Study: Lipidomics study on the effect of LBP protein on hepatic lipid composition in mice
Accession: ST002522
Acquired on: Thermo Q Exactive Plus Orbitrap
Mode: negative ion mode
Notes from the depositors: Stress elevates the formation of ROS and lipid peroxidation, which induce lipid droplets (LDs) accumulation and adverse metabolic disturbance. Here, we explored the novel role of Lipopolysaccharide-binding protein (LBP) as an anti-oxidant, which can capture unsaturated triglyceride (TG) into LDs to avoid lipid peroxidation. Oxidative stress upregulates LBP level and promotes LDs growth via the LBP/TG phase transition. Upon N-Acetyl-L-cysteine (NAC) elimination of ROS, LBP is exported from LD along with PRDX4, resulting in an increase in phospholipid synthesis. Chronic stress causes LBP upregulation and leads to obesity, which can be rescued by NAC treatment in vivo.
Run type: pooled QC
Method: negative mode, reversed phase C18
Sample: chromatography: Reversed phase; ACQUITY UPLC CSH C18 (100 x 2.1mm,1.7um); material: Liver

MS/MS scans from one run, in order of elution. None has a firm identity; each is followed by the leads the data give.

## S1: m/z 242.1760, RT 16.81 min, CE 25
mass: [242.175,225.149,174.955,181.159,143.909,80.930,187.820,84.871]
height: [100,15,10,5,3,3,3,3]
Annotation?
Best ion formula, uncertain: C13H24NO3-. A better scan would help confirm this.

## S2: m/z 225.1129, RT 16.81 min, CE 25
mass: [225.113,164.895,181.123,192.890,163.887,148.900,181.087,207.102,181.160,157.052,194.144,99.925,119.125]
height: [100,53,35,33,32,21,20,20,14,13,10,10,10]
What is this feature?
Neutral losses: H2O to 207.102, CO2 to 181.123. The spectrum may be mixed.

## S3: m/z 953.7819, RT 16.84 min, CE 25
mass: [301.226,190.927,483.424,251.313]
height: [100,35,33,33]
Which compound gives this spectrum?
Best ion formula, uncertain: C60H105O8-. Much of the strong signal is not assigned to this ion.
